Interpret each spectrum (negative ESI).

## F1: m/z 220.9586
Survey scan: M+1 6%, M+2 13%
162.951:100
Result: Composition C8H5Cl2O3-; not identified further. The selected precursor is its M+2 isotope peak. tR 2923 s. Collision energy 35.

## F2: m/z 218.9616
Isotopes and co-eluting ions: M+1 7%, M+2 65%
160.956:100[C6H3Cl2O-]
Result: Tentatively 2,4-Dichlorophenoxyacetic acid, O=C(O)COc1ccc(Cl)cc1Cl or a related isomer (C8H6Cl2O3, [M-H]-). (p = 0.66). tR 2926 s. Collision energy 35.
Ranked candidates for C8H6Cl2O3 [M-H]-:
2,4-Dichlorophenoxyacetic acid, O=C(O)COc1ccc(Cl)cc1Cl, p=0.33
3,4-dichlorophenoxyacetic acid, O=C(O)COc1ccc(Cl)c(Cl)c1, p=0.04
something else, p=0.63

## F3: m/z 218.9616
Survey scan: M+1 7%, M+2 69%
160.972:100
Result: Composition C8H5Cl2O3-; not identified further. A better scan would help confirm this. Some main peaks are unassigned, so the spectrum may be mixed. tR 2919 s. Collision energy 35.

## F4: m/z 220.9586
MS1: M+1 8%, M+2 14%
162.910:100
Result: Ion formula probably C8H5Cl2O3-. The selected precursor is its M+2 isotope peak. tR 2925 s. Collision energy 35.

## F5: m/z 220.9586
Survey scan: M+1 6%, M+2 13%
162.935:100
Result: Tentatively 2,4-Dichlorophenoxyacetic acid, O=C(O)COc1ccc(Cl)cc1Cl or a related isomer (C8H6Cl2O3, [M-H]-). The selected precursor is its M+2 isotope peak. (p = 0.57). tR 2919 s. Collision energy 35.

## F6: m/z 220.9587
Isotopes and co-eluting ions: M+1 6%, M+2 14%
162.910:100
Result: Ion formula probably C8H5Cl2O3-. The selected precursor is its M+2 isotope peak. tR 2918 s. Collision energy 35.

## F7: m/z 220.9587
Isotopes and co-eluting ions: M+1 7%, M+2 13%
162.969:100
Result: Composition C8H5Cl2O3-; not identified further. The selected precursor is its M+2 isotope peak. tR 2928 s. Collision energy 35.

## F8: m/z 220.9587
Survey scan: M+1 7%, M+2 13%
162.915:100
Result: Composition C8H5Cl2O3-; not identified further. The selected precursor is its M+2 isotope peak. tR 2921 s. Collision energy 35.

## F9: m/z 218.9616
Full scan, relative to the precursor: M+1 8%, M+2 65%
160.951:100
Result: Ion formula probably C8H5Cl2O3-. Some main peaks are unassigned, so the spectrum may be mixed. tR 2920 s. Collision energy 35.

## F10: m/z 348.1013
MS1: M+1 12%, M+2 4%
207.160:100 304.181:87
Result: Ion formula probably C16H18N3O4S-. A better scan would help confirm this. Some main peaks are unassigned, so the spectrum may be mixed. tR 2923 s. Collision energy 35.

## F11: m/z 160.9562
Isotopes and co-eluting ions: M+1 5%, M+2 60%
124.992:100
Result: Ion formula probably C6H3Cl2O-. May be an in-source fragment. Some main peaks are unassigned, so the spectrum may be mixed. tR 2930 s. Collision energy 35.

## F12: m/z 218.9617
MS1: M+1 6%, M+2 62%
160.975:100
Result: Ion formula probably C8H5Cl2O3-. Some main peaks are unassigned, so the spectrum may be mixed. tR 2917 s. Collision energy 35.

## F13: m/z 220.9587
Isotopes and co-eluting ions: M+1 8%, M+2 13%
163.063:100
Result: Composition C8H5Cl2O3-; not identified further. The selected precursor is its M+2 isotope peak. tR 2927 s. Collision energy 35.

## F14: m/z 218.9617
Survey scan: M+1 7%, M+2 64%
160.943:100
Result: Ion formula probably C8H5Cl2O3-. A better scan would help confirm this. Some main peaks are unassigned, so the spectrum may be mixed. tR 2927 s. Collision energy 35.

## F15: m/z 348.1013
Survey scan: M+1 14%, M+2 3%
207.085:100[C12H15OS-] 304.096:90
Result: Tentatively Ampicillin, CC1(C)SC2C(NC(=O)C(N)c3ccccc3)C(=O)N2C1C(=O)O or a related isomer (C16H19N3O4S, [M-H]-). A better scan would help confirm this. (p = 0.68). tR 2926 s. Collision energy 35.
Ranked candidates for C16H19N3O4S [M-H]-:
Ampicillin, CC1(C)SC2C(NC(=O)C(N)c3ccccc3)C(=O)N2C1C(=O)O, p=0.68
Penicillin T, CC1(C)SC2C(NC(=O)Cc3ccc(N)cc3)C(=O)N2C1C(=O)O, p=0.03
something else, p=0.29

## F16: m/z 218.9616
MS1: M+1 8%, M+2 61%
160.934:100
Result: Ion formula probably C8H5Cl2O3-. Some main peaks are unassigned, so the spectrum may be mixed. tR 2924 s. Collision energy 35.

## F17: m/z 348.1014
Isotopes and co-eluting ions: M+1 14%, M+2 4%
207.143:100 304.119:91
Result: Ion formula probably C16H18N3O4S-. A better scan would help confirm this. Some main peaks are unassigned, so the spectrum may be mixed. tR 2928 s. Collision energy 35.

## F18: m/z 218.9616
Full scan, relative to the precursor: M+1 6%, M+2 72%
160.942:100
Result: Composition C8H5Cl2O3-; not identified further. A better scan would help confirm this. Some main peaks are unassigned, so the spectrum may be mixed. tR 2922 s. Collision energy 35.

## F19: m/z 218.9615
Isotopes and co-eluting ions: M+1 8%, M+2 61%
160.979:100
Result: Ion formula probably C8H5Cl2O3-. Some main peaks are unassigned, so the spectrum may be mixed. tR 2929 s. Collision energy 35.

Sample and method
Listed for the study as a whole: Jatropha curcas, blank sample
Mass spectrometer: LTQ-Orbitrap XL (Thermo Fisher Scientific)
This injection: dev stage: stage 2; tissue: fruit; isolate: KDRI2022_SE15_JC0002; organism: Jatropha curcas
Project: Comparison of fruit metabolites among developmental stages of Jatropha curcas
